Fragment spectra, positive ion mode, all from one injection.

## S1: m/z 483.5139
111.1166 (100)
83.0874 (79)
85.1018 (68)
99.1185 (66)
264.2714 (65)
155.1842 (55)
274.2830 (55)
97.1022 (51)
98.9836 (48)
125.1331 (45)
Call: Small ions: 125.1331 C9H17+, 111.1166 C8H15+, 97.1022 C7H13+, 85.1018 C6H13+. No confident formula. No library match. Elutes at 7.9 min.

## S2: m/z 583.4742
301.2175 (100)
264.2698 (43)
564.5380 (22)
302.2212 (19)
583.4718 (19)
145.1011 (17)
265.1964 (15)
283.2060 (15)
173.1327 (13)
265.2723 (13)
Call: Tentative composition C38H63O4+. Estimated probability 0.83. Elutes at 7.9 min.
Fragment ions: 145.1011 = C11H13+; 173.1327 = C13H17+; 265.1964 = C20H25+; 283.2060 = C20H27O+; 301.2175 = C20H29O2+; 583.4718 = C38H63O4+ (precursor)

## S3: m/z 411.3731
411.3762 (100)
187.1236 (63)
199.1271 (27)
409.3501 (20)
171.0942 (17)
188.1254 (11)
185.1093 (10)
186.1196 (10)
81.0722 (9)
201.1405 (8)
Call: Tentative composition C28H47N2+. A better scan would help confirm this. Elutes at 7.9 min.

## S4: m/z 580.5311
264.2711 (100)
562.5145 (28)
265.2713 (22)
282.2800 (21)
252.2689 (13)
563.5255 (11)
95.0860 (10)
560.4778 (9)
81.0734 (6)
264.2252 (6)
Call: Ion C36H70NO4+, likely [M+H]+ of C36H69NO4; structure open. Likely class: Sphingolipids. Estimated probability 0.87. Elutes at 8.0 min.
Fragment ions: 95.0860 = C7H11+; 252.2689 = C17H34N+; 264.2711 = C18H34N+; 282.2800 = C18H36NO+

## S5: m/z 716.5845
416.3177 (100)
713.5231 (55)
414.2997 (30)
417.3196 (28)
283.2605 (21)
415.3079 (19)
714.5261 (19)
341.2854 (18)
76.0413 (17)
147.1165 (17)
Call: Ion C44H78NO6+, likely [M+H]+ of C44H77NO6; structure open. Estimated probability 0.83. Elutes at 8.1 min.
Fragment ions: 341.2854 = C24H37O+; 415.3079 = C23H43O6+; 416.3177 = C26H42NO3+
Chance of each structure for C44H77NO6 [M+H]+: CCCCCCC(O)CCCCCCCCCCC(=O)OC1CCC2(C)C(CCC3C2CCC2(C)C(C(C)CCC(=O)NCC(=O)O)CCC32)C1 (in silico), p=0.14; CCCCCCC(O)CCCCCCCCCCC(=O)OC1CC2C(CCC3CCCCC32C)C2CCC(C(C)CCC(=O)NCC(=O)O)C12C (in silico), p=0.05; other, p=0.81

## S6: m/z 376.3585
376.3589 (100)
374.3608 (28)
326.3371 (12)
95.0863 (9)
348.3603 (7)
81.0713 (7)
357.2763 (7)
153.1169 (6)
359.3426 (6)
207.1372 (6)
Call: Small ions: 95.0863 C7H11+, 81.0713 C6H9+. No confident formula. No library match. Elutes at 8.1 min.

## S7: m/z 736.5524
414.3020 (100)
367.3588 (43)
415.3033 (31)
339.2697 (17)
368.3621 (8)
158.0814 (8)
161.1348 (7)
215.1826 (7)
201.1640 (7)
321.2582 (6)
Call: Tentatively CCC=CCC=CCC=CCC=CCCCCCCC(=O)OC1CCC2(C)C(CCC3C2CC(O)C2(C)C(C(C)CCC(=O)NCC(=O)O)CCC32)C1 or a related isomer (C46H73NO6, [M+H]+). Likely class: Steroids and steroid derivatives. Estimated probability 0.53. Elutes at 8.1 min.
Fragment ions: 158.0814 = C7H12NO3+; 201.1640 = C15H21+; 321.2582 = C24H33+; 339.2697 = C24H35O+; 367.3588 = C24H47O2+; 414.3020 = C26H40NO3+
Chance of each structure for C46H73NO6 [M+H]+: CCC=CCC=CCC=CCC=CCCCCCCC(=O)OC1CCC2(C)C(CCC3C2CC(O)C2(C)C(C(C)CCC(=O)NCC(=O)O)CCC32)C1, p=0.53; CCC=CCC=CCC=CCC=CCCCCCCC(=O)OC1CCC2(C)C(C1)CC(O)C1C2CCC2(C)C(C(C)CCC(=O)NCC(=O)O)CCC12 (in silico), p=0.04; other, p=0.43

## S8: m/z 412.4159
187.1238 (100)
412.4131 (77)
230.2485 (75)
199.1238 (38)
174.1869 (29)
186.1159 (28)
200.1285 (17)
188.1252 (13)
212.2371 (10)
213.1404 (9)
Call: Tentative composition C26H54NO2+. Elutes at 8.1 min.

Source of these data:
Organism or sample type: Homo sapiens
Mass spectrometer: maXis
Preparation in this study: Fecal extracts analysed by untargeted LC-MS/MS on a Bruker maXis qTOF mass spectrometer.
Sample: plant types per week: fewer than 5; method: maXis qTOF LC-MS/MS; material: feces
Data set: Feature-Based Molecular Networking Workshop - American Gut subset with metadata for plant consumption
Keywords: AMG, workshop, feature-based molecular networking
